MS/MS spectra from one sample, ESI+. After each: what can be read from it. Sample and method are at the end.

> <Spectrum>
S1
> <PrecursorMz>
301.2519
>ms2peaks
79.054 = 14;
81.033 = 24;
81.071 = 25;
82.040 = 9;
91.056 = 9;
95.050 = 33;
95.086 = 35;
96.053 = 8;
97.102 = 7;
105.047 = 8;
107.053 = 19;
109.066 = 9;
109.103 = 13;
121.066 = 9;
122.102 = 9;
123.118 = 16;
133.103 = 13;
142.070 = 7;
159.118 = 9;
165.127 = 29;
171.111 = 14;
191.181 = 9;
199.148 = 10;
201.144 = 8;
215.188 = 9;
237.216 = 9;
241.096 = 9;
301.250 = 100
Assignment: Best ion formula, uncertain: C21H33O+. It comes off at 7.1 min.

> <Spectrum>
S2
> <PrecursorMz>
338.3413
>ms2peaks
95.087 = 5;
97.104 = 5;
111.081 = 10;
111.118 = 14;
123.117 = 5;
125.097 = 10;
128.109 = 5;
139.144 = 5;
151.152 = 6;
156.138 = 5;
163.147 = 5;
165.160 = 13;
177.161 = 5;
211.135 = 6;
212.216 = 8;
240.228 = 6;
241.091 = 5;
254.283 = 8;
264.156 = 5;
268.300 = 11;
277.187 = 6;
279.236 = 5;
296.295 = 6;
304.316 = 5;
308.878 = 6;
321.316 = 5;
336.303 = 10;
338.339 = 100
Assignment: Best ion formula, uncertain: C22H44NO+. It comes off at 7.1 min.

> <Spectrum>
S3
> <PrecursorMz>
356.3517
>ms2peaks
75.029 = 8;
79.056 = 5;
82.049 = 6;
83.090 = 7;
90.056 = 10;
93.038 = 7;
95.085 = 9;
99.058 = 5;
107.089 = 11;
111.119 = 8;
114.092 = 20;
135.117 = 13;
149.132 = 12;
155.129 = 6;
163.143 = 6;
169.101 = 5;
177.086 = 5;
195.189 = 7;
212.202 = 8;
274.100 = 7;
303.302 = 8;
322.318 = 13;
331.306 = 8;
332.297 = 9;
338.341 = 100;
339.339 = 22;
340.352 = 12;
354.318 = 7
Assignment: Ion C22H46NO2+, likely [M+H]+ of C22H45NO2; structure open. It comes off at 7.1 min.
Assigned peaks: 338.341 C22H44NO+ (loss of H2O) | 303.302 C22H39+ (loss of 2 H2O + NH3) | 149.132 C11H17+ | 135.117 C10H15+ | 114.092 C6H12NO+ | 95.085 C7H11+

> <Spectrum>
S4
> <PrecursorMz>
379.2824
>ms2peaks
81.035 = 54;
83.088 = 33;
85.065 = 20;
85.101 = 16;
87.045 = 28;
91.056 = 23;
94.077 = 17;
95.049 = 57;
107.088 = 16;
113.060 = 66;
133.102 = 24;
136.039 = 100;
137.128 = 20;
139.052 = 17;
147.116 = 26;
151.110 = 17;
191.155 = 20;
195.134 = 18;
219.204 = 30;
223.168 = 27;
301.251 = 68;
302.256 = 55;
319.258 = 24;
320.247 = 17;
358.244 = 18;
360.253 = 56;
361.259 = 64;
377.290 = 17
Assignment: The ion is C23H39O4+. This scan alone may not settle the call. It comes off at 7.2 min.

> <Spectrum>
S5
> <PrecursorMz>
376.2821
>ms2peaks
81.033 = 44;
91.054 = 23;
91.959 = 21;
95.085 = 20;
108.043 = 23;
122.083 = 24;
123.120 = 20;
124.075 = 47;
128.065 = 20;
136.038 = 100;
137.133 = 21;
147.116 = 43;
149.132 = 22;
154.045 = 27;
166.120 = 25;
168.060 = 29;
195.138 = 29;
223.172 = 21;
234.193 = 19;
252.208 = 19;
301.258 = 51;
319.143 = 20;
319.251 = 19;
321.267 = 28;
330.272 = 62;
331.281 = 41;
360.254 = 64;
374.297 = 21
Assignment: Small ions: 149.132 C11H17+, 147.116 C11H15+, 137.133 C10H17+, 95.085 C7H11+, 91.054 C7H7+. Possible markers: 91.054 (benzyl or tropylium). It comes off at 7.2 min.

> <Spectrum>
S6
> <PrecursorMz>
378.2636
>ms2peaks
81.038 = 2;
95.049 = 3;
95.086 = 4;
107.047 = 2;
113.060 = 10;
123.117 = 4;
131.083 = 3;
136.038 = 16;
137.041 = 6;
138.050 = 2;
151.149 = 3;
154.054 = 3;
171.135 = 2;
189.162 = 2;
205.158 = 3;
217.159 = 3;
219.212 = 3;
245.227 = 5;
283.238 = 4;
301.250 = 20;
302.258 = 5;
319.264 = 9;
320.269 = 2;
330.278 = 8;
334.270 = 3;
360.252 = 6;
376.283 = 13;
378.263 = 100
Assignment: Ion C22H36NO4+, likely [M+H]+ of C22H35NO4; structure open. It comes off at 7.2 min.

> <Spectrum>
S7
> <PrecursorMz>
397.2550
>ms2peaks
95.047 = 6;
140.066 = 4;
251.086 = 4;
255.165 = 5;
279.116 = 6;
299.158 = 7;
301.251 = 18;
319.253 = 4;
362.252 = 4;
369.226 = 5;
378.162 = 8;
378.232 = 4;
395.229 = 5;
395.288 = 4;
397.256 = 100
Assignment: Best ion formula, uncertain: C20H38NaO6+. Another ion of the same compound would help confirm this. It comes off at 7.2 min.

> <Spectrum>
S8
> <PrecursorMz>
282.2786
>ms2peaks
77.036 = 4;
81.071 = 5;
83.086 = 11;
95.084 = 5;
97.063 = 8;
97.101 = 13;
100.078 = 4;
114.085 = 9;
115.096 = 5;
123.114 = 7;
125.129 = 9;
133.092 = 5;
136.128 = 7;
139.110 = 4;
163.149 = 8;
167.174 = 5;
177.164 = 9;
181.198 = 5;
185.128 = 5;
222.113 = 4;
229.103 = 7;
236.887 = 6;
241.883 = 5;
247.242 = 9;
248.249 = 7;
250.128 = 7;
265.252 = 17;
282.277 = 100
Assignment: The ion is C18H36NO+. It comes off at 7.2 min.

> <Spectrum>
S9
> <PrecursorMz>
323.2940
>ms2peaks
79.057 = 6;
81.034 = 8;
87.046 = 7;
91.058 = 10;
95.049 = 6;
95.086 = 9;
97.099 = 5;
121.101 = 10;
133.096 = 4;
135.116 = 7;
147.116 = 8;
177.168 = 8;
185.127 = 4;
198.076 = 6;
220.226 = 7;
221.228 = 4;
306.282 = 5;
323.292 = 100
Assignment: Best ion formula, uncertain: C21H39O2+. It comes off at 7.3 min.

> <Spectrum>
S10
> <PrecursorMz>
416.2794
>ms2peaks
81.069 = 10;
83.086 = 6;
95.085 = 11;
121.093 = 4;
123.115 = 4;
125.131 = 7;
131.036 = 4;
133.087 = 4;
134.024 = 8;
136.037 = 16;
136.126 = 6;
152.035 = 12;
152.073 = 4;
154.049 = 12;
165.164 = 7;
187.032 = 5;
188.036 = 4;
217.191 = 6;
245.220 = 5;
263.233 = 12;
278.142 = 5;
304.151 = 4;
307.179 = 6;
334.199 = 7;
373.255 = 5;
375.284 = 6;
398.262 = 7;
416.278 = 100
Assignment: Best ion formula, uncertain: C25H38NO4+. It comes off at 7.3 min.

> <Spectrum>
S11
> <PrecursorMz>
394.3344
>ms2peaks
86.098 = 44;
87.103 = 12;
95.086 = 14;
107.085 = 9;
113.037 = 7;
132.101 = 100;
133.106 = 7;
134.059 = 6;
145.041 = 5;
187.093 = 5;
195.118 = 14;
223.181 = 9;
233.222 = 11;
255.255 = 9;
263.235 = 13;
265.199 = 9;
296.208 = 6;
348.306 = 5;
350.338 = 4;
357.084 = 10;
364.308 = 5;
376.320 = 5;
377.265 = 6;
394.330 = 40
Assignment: Small ions: 107.085 C8H11+, 95.086 C7H11+. It comes off at 7.3 min.

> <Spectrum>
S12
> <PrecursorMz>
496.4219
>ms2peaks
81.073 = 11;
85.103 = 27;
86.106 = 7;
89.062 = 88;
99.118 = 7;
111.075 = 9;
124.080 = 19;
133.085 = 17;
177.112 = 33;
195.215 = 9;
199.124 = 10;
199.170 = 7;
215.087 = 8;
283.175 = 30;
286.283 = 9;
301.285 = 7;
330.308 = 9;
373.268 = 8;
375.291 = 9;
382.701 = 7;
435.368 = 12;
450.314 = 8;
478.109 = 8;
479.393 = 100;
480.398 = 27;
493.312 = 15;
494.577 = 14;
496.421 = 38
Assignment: Best ion formula, uncertain: C26H58NO7+. It comes off at 7.3 min.

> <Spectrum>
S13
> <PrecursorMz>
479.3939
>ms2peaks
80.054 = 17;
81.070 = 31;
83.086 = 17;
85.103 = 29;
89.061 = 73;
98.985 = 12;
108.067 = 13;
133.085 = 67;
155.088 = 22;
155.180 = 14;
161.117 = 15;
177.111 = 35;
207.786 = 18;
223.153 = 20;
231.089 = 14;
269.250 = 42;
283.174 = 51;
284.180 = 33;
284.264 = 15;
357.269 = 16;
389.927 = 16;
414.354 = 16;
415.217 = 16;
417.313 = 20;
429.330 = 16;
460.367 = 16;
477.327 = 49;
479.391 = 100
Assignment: Ion C26H55O7+, likely [M+H]+ of C26H54O7; structure open. It comes off at 7.3 min.

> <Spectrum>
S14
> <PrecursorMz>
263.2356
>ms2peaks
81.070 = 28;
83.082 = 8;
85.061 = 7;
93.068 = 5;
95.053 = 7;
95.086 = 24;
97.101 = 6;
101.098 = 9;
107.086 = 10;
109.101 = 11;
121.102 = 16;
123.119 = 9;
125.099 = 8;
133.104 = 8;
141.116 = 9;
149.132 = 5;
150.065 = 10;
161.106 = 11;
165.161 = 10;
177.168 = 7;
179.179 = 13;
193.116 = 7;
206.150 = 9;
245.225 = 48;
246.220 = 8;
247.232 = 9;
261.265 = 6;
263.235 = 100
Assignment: Best ion formula, uncertain: C18H31O+. It comes off at 7.3 min.

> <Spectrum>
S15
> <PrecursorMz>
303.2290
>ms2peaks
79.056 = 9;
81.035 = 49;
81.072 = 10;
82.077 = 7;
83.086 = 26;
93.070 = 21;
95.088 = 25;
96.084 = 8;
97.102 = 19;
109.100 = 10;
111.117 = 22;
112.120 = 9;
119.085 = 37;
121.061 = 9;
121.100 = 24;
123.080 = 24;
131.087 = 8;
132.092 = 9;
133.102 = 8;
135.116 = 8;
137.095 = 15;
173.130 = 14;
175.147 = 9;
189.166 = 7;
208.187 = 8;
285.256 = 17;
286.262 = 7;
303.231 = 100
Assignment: Best ion formula, uncertain: C18H32NaO2+. Another ion of the same compound would help confirm this. It comes off at 7.3 min.
Assigned peaks: 303.231 C18H32NaO2+ (precursor) | 175.147 C13H19+ | 137.095 C9H13O+ | 135.116 C10H15+ | 133.102 C10H13+ | 123.080 C8H11O+ | 121.100 C9H13+ | 119.085 C9H11+ | 111.117 C8H15+ | 109.100 C8H13+ | 97.102 C7H13+ | 93.070 C7H9+

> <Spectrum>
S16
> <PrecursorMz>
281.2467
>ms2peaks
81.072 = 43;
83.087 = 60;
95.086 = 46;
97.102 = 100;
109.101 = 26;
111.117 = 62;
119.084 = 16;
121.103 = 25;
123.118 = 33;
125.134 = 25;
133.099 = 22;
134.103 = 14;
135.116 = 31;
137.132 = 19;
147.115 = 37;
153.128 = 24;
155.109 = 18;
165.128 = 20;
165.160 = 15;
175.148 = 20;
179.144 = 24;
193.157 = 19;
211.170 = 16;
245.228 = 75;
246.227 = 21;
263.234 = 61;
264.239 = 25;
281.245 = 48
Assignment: The ion is C18H33O2+. This scan alone may not settle the call. It comes off at 7.3 min.

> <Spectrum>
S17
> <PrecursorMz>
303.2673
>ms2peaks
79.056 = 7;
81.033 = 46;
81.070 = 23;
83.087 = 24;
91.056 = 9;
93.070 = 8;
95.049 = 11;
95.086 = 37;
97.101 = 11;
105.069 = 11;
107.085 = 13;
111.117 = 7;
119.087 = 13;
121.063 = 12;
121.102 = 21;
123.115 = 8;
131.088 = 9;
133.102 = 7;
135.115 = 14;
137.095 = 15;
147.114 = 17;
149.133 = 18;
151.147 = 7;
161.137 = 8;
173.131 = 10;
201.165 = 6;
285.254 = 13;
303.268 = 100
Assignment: The ion is C21H35O+. This scan alone may not settle the call. It comes off at 7.3 min.

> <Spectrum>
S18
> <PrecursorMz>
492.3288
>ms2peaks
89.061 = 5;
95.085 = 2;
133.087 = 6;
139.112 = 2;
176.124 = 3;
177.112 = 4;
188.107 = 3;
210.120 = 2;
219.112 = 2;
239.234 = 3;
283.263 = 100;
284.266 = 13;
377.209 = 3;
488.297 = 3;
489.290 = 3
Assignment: Best ion formula, uncertain: C28H46NO6+. This scan alone may not settle the call. It comes off at 7.4 min.
Assigned peaks: 283.263 C18H35O2+

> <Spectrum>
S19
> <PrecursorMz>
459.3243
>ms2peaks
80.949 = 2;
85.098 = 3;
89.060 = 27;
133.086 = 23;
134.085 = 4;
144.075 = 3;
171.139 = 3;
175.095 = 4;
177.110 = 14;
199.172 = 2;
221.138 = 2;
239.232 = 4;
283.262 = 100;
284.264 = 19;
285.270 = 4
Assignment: Best ion formula, uncertain: C27H43N2O4+. This scan alone may not settle the call. It comes off at 7.4 min.
Assigned peaks: 283.262 C18H35O2+

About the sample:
Source: Homo sapiens
MS platform: maXis
Preparation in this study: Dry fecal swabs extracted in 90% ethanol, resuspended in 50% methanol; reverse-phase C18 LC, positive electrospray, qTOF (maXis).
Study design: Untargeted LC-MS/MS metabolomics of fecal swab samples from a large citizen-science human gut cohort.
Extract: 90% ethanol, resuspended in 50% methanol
Clinical group: unhealthy (not otherwise specified)
Material: feces
Dataset: AmericanGut3K dataset
Accession: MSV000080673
